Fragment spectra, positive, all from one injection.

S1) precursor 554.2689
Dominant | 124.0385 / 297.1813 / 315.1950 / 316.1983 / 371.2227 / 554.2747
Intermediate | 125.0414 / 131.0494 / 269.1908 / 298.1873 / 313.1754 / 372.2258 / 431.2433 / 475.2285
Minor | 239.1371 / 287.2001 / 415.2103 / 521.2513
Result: Tentative composition C31H40NO8+. Eluted at 328 s.
Peak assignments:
124.0385: C6H6NO2+
131.0494: C9H7O+
269.1908: C19H25O+
287.2001: C19H27O2+
297.1813: C20H25O2+
313.1754: C20H25O3+
315.1950: C20H27O3+
371.2227: C23H31O4+ (C8H9NO4 lost)
415.2103: C24H31O6+ (C7H9NO2 lost)
431.2433: C25H35O6+ (C6H5NO2 lost)
475.2285: C26H35O8+ (C5H5N lost)
554.2747: precursor

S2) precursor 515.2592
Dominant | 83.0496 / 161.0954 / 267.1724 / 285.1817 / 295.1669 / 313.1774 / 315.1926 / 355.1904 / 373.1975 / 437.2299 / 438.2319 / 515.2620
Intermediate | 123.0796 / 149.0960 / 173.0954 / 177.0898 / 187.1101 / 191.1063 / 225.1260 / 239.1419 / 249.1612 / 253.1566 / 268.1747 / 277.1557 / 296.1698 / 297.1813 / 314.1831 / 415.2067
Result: Tentative composition C29H39O8+. Likely class: Prenol lipids. Eluted at 422 s.
Peak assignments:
83.0496: C5H7O+
123.0796: C8H11O+
149.0960: C10H13O+
161.0954: C11H13O+
173.0954: C12H13O+
177.0898: C11H13O2+
187.1101: C13H15O+
191.1063: C12H15O2+
225.1260: C16H17O+
239.1419: C17H19O+
249.1612: C19H21+
253.1566: C18H21O+
267.1724: C19H23O+
277.1557: C20H21O+
285.1817: C19H25O2+
295.1669: C20H23O2+
297.1813: C20H25O2+
313.1774: C20H25O3+
315.1926: C20H27O3+
355.1904: C22H27O4+ (C7H12O4 lost)
373.1975: C22H29O5+ (C7H10O3 lost)
415.2067: C24H31O6+ (C5H8O2 lost)
437.2299: C27H33O5+ (C2H6O3 lost)
515.2620: precursor

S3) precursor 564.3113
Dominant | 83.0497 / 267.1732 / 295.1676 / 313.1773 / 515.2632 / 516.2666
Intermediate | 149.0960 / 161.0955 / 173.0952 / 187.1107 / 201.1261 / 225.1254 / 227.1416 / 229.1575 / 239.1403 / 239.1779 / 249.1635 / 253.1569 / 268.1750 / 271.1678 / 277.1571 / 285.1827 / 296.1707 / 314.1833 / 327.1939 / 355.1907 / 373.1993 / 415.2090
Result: C30H46NO9+; most likely C30H42O9 as [M+NH4]+. No structure assigned. Likely class: Prenol lipids. Eluted at 423 s.
Peak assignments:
83.0497: C5H7O+
149.0960: C10H13O+
161.0955: C11H13O+
173.0952: C12H13O+
187.1107: C13H15O+
201.1261: C14H17O+
225.1254: C16H17O+
227.1416: C16H19O+
229.1575: C16H21O+
239.1403: C17H19O+
239.1779: C18H23+
249.1635: C19H21+
253.1569: C18H21O+
267.1732: C19H23O+
271.1678: C18H23O2+
277.1571: C20H21O+
285.1827: C19H25O2+
295.1676: C20H23O2+
313.1773: C20H25O3+
327.1939: C21H27O3+
355.1907: C22H27O4+
373.1993: C22H29O5+ (C8H17NO4 lost)
415.2090: C24H31O6+ (C6H15NO3 lost)
515.2632: C29H39O8+ (CH7NO lost)
Ranked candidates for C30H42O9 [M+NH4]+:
0.15 CC=C(C)C(=O)OC1C(C)=CC23OC2(CC(C)C3OC(C)=O)C(=O)C(C)C(OC(C)=O)C2C(C1OC)C2(C)C
0.04 CC=C(C)C(=O)OC1C(C)C(=O)C23CC(C)C(OC(C)=O)C2(C=C(C)C(OC(C)=O)C(OC)C2C1C2(C)C)O3 (in silico)
0.81 other

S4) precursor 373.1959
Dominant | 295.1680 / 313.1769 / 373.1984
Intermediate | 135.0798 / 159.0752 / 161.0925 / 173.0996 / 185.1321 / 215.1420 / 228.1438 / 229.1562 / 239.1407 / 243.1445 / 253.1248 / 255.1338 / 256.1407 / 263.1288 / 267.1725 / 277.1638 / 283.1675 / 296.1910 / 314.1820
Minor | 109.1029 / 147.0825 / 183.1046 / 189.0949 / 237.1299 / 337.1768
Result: Mass differences fit C2H4O2 to 313.1769. Candidate ion formulas, none certain: C17H29N2O7+ (score 0.12, explains 95%). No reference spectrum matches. Eluted at 453 s.

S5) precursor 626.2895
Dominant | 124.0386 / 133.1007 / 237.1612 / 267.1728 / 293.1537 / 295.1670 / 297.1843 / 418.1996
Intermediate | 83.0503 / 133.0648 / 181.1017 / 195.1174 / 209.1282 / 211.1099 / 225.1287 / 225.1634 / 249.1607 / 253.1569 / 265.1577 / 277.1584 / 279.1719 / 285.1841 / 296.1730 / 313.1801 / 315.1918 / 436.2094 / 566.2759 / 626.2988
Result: Tentative composition C34H44NO10+. Eluted at 397 s.
Peak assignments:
83.0503: C5H7O+
124.0386: C6H6NO2+
133.0648: C9H9O+
133.1007: C10H13+
181.1017: C14H13+
195.1174: C15H15+
211.1099: C15H15O+
225.1287: C16H17O+
225.1634: C17H21+
237.1612: C18H21+
249.1607: C19H21+
253.1569: C18H21O+
265.1577: C19H21O+
267.1728: C19H23O+
277.1584: C20H21O+
279.1719: C20H23O+
285.1841: C19H25O2+
293.1537: C20H21O2+
295.1670: C20H23O2+
297.1843: C20H25O2+
313.1801: C20H25O3+
315.1918: C20H27O3+
418.1996: C26H28NO4+
436.2094: C26H30NO5+ (C8H14O5 lost)
566.2759: C32H40NO8+ (C2H4O2 lost)
626.2988: precursor

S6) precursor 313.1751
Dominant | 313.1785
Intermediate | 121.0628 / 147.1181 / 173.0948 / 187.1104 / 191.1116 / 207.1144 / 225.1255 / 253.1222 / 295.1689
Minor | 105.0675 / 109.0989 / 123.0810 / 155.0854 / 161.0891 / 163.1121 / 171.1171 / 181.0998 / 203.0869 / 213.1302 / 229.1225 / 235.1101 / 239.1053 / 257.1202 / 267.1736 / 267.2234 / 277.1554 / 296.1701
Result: Mass differences fit 2 H2O to 277.1554. No formula scored well. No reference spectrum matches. Eluted at 436 s.

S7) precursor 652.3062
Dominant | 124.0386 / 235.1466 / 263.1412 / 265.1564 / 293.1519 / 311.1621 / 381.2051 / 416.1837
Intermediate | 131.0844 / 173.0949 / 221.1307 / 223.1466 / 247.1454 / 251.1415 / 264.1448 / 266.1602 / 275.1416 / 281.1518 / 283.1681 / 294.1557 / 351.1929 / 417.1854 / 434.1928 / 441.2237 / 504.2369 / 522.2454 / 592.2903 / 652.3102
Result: [M+H]+ of C36H45NO10; a weak lead is C=C(C)C1C=CC(OC(=O)c2cccnc2)C23COC(C)(C(=O)C4(OC(C)=O)CC(C)C(OC(=O)CCC)C4C2OC(=O)CCC)C13 or something close to it. Likely class: Carboxylic acids and derivatives. Eluted at 461 s.
Peak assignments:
124.0386: C6H6NO2+
131.0844: C10H11+
173.0949: C12H13O+
221.1307: C17H17+
223.1466: C17H19+
235.1466: C18H19+
247.1454: C19H19+
251.1415: C18H19O+
263.1412: C19H19O+
265.1564: C19H21O+
275.1416: C20H19O+
281.1518: C19H21O2+
283.1681: C19H23O2+
293.1519: C20H21O2+
311.1621: C20H23O3+
351.1929: C23H27O3+
381.2051: C24H29O4+
416.1837: C26H26NO4+
434.1928: C26H28NO5+
504.2369: C30H34NO6+ (C6H12O4 lost)
522.2454: C30H36NO7+ (C6H10O3 lost)
592.2903: C34H42NO8+ (C2H4O2 lost)
652.3102: precursor
Ranked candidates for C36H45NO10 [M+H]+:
0.14 C=C(C)C1C=CC(OC(=O)c2cccnc2)C23COC(C)(C(=O)C4(OC(C)=O)CC(C)C(OC(=O)CCC)C4C2OC(=O)CCC)C13
0.86 other

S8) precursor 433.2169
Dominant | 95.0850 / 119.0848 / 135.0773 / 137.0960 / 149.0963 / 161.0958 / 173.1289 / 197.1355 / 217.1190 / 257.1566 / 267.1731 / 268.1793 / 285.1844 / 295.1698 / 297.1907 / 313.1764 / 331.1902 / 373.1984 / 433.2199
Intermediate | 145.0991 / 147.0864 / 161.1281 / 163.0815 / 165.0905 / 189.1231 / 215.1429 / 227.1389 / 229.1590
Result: Tentative composition C24H33O7+. A better scan would help confirm this. Eluted at 370 s.
Peak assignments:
95.0850: C7H11+
119.0848: C9H11+
137.0960: C9H13O+
145.0991: C11H13+
149.0963: C10H13O+
161.0958: C11H13O+
165.0905: C10H13O2+
215.1429: C15H19O+
229.1590: C16H21O+
267.1731: C19H23O+ (C5H10O6 lost)
285.1844: C19H25O2+ (C5H8O5 lost)
295.1698: C20H23O2+ (C4H10O5 lost)
313.1764: C20H25O3+ (C4H8O4 lost)
331.1902: C20H27O4+ (C4H6O3 lost)
373.1984: C22H29O5+ (C2H4O2 lost)
433.2199: precursor

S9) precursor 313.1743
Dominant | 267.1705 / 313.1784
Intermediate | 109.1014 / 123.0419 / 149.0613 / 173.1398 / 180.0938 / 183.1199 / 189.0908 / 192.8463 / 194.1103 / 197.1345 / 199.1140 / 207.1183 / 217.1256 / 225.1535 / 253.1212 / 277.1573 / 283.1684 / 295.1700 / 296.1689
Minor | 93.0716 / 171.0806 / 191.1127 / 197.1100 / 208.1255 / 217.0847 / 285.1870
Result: Mass differences fit CH2O2 to 267.1705. Fragments with one fitting formula: 93.0716 C7H9+. No formula scored well. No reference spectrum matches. Eluted at 491 s.

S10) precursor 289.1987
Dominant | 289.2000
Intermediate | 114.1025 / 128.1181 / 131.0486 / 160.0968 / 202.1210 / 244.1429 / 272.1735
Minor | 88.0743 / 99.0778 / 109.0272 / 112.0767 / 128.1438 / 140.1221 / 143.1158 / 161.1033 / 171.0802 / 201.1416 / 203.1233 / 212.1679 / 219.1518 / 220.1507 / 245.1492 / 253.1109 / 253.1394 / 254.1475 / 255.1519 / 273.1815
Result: C16H25N4O+; most likely C16H24N4O as [M+H]+. No structure assigned. Likely class: Cinnamic acids and derivatives. A better scan would help confirm this. Eluted at 33 s.
Peak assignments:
112.0767: C6H10NO+ (C10H15N3 lost)
114.1025: C5H12N3+ (C11H13NO lost)
128.1181: C6H14N3+ (C10H11NO lost)
128.1438: C8H18N+ (C8H7N3O lost)
131.0486: C9H7O+ (C7H18N4 lost)
143.1158: C7H15N2O+ (C9H10N2 lost)
171.0802: C12H11O+ (C4H14N4 lost)
202.1210: C13H16NO+ (C3H9N3 lost)
244.1429: C14H18N3O+ (C2H7N lost)
272.1735: C16H22N3O+ (NH3 lost)
289.2000: precursor
Ranked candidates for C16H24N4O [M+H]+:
0.13 CCNC(=N)NCCCCNC(=O)C=Cc1ccccc1 (in silico)
0.87 other

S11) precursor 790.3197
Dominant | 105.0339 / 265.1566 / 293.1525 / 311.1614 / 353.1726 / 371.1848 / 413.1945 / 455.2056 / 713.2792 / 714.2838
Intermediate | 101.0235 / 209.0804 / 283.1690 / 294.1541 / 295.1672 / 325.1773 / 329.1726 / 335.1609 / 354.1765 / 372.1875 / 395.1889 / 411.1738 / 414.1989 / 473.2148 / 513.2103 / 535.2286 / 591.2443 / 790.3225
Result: [M+NH4]+ of C39H48O16; a weak lead is CC(=O)OCC(=O)OC1C2C(OC(=O)c3ccccc3)C(C)CC2(O)C(OC(C)=O)C2(C)C3C(CC1(OC(C)=O)C2OC(C)=O)C(=O)C(C)(C)C3OC(C)=O or something close to it. Eluted at 346 s.
Peak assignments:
101.0235: C4H5O3+
105.0339: C7H5O+
209.0804: C11H13O4+
265.1566: C19H21O+
283.1690: C19H23O2+
293.1525: C20H21O2+
295.1672: C20H23O2+
311.1614: C20H23O3+
325.1773: C21H25O3+
329.1726: C20H25O4+
335.1609: C22H23O3+
353.1726: C22H25O4+
371.1848: C22H27O5+
411.1738: C31H23O+
413.1945: C24H29O6+
455.2056: C26H31O7+
473.2148: C26H33O8+
513.2103: C28H33O9+
535.2286: C31H35O8+
591.2443: C30H39O12+ (C9H13NO4 lost)
713.2792: C37H45O14+ (C2H7NO2 lost)
790.3225: precursor
Ranked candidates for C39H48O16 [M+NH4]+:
0.23 CC(=O)OCC(=O)OC1C2C(OC(=O)c3ccccc3)C(C)CC2(O)C(OC(C)=O)C2(C)C3C(CC1(OC(C)=O)C2OC(C)=O)C(=O)C(C)(C)C3OC(C)=O
0.77 other

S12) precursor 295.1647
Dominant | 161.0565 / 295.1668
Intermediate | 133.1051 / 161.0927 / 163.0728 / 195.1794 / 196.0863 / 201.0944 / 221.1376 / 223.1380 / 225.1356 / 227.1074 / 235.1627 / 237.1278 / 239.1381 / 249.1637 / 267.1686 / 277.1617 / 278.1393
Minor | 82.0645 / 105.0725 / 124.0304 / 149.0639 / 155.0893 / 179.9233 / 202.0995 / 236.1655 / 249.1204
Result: Ion formula C18H24NaO2+; adduct and structure open. May be an in-source fragment. Eluted at 510 s.

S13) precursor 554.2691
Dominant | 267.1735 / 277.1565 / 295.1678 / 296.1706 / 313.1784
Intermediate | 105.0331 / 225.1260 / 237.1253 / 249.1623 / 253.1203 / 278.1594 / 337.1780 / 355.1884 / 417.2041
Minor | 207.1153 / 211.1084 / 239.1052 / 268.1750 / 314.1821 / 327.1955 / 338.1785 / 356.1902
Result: C31H40NO8+; most likely C31H36O8 as [M+NH4]+. No structure assigned. Likely class: Prenol lipids. Eluted at 519 s.
Peak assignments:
105.0331: C7H5O+
207.1153: C16H15+
225.1260: C16H17O+
237.1253: C17H17O+
239.1052: C16H15O2+
249.1623: C19H21+
253.1203: C17H17O2+
267.1735: C19H23O+
277.1565: C20H21O+
295.1678: C20H23O2+
313.1784: C20H25O3+
327.1955: C21H27O3+
337.1780: C22H25O3+
355.1884: C22H27O4+ (C9H13NO4 lost)
417.2041: C27H29O4+ (C4H11NO4 lost)

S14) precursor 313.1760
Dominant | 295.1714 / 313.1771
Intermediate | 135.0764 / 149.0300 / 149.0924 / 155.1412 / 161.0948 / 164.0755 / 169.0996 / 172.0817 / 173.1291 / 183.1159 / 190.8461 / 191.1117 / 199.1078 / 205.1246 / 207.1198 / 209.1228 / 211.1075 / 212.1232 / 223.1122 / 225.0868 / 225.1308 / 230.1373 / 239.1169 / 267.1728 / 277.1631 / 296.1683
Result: Tentative composition C20H25O3+. A better scan would help confirm this. Eluted at 412 s.

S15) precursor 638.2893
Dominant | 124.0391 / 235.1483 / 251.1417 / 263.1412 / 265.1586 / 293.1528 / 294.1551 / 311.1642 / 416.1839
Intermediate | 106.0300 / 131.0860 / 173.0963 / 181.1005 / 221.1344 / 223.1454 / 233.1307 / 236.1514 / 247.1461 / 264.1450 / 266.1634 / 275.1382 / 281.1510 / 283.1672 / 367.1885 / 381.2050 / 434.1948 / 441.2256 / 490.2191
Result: [M+H]+ of C35H43NO10; a weak lead is C=C(C)C1C=CC(OC(=O)c2cccnc2)C23COC(C)(C(=O)C4(OC(C)=O)CC(C)C(OC(=O)CCC)C4C2OC(=O)CC)C13 or something close to it. Eluted at 397 s.
Peak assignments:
106.0300: C6H4NO+
124.0391: C6H6NO2+
131.0860: C10H11+
173.0963: C12H13O+
181.1005: C14H13+
221.1344: C17H17+
223.1454: C17H19+
233.1307: C18H17+
235.1483: C18H19+
247.1461: C19H19+
251.1417: C18H19O+
263.1412: C19H19O+
265.1586: C19H21O+
281.1510: C19H21O2+
283.1672: C19H23O2+
293.1528: C20H21O2+
311.1642: C20H23O3+
367.1885: C23H27O4+
381.2050: C24H29O4+
416.1839: C26H26NO4+
434.1948: C26H28NO5+
490.2191: C29H32NO6+ (C6H12O4 lost)
Ranked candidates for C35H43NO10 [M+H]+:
0.10 C=C(C)C1C=CC(OC(=O)c2cccnc2)C23COC(C)(C(=O)C4(OC(C)=O)CC(C)C(OC(=O)CC)C4C2OC(=O)CCC)C13
0.05 C=C(C)C1C=CC(OC(=O)c2ccccn2)C23COC(C)(C(=O)C4(OC(C)=O)CC(C)C(OC(=O)CC)C4C2OC(=O)CCC)C13
0.05 C=C(C)C1C=CC(OC(=O)c2cccnc2)C23COC(C)(C(=O)C4(OC(C)=O)CC(C)C(OC(=O)CCC)C4C2OC(=O)CC)C13
0.04 C=C(C)C1C=CC(OC(=O)c2ccccn2)C23COC(C)(C(=O)C4(OC(C)=O)CC(C)C(OC(=O)CCC)C4C2OC(=O)CC)C13
0.76 other

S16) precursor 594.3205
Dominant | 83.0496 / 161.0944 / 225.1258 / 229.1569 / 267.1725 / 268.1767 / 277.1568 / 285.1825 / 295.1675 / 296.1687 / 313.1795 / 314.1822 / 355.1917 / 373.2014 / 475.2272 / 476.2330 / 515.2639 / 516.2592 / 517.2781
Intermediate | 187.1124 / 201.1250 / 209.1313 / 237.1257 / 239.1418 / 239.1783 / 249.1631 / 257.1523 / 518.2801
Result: Tentative composition C31H46NO10+. The selected precursor is its M+2 isotope peak. Eluted at 485 s.

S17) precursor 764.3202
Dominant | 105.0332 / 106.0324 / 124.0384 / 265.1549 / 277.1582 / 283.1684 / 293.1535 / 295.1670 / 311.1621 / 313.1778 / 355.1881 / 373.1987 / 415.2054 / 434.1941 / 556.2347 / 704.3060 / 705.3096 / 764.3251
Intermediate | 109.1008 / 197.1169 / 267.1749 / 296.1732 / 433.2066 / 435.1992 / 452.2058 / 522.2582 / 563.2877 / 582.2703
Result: Tentative composition C41H50NO13+. Eluted at 388 s.
Peak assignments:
105.0332: C7H5O+
109.1008: C8H13+
124.0384: C6H6NO2+
197.1169: C11H17O3+
267.1749: C19H23O+
277.1582: C20H21O+
283.1684: C19H23O2+
293.1535: C20H21O2+
295.1670: C20H23O2+
311.1621: C20H23O3+
313.1778: C20H25O3+
355.1881: C22H27O4+
415.2054: C31H27O+
433.2066: C20H33O10+
434.1941: C26H28NO5+
452.2058: C26H30NO6+
563.2877: C30H43O10+
582.2703: C32H40NO9+ (C9H10O4 lost)
704.3060: C39H46NO11+ (C2H4O2 lost)
764.3251: precursor

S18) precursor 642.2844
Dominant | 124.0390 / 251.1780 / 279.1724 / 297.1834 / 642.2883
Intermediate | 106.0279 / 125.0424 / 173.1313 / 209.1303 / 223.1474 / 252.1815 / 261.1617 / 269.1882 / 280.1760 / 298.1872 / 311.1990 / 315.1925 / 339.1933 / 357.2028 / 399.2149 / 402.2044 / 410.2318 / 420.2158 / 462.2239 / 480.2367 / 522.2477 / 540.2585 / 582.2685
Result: C34H44NO11+; most likely C34H43NO11 as [M+H]+. No structure assigned. A better scan would help confirm this. Eluted at 351 s.
Peak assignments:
106.0279: C6H4NO+
124.0390: C6H6NO2+
173.1313: C13H17+
209.1303: C16H17+
223.1474: C17H19+
251.1780: C19H23+
261.1617: C20H21+
269.1882: C19H25O+
279.1724: C20H23O+
297.1834: C20H25O2+
311.1990: C21H27O2+
315.1925: C20H27O3+
339.1933: C22H27O3+
357.2028: C22H29O4+
399.2149: C24H31O5+
402.2044: C26H28NO3+
410.2318: C25H32NO4+
420.2158: C26H30NO4+
462.2239: C28H32NO5+ (C6H12O6 lost)
480.2367: C28H34NO6+ (C6H10O5 lost)
522.2477: C30H36NO7+ (C4H8O4 lost)
540.2585: C30H38NO8+ (C4H6O3 lost)
582.2685: C32H40NO9+ (C2H4O2 lost)
642.2883: precursor
Ranked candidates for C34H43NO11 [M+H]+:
0.19 C=C1C(OC(C)=O)CC(OC(=O)c2cccnc2)C(C)(C)C=CC(C)C(=O)C2(OC(C)=O)CC(C)C(OC(C)=O)C2C1OC(C)=O
0.05 C=C1CC(OC(C)=O)C(OC(=O)c2cccnc2)C(C)(C)C=CC(C)C(=O)C2(OC(C)=O)CC(C)C(OC(C)=O)C2C1OC(C)=O
0.76 other

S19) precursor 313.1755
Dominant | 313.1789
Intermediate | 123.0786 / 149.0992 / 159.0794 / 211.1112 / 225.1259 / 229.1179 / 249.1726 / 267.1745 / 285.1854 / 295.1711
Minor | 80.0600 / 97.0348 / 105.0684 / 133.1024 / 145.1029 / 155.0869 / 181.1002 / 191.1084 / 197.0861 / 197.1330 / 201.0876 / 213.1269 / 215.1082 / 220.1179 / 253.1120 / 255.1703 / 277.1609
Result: No formula scored well. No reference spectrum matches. Eluted at 525 s.

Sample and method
Mass spectrometer: Maxis II q-TOF
Preparation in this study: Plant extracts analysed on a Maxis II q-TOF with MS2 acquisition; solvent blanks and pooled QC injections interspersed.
This injection: run type: pooled QC
Dataset: Various plant parts
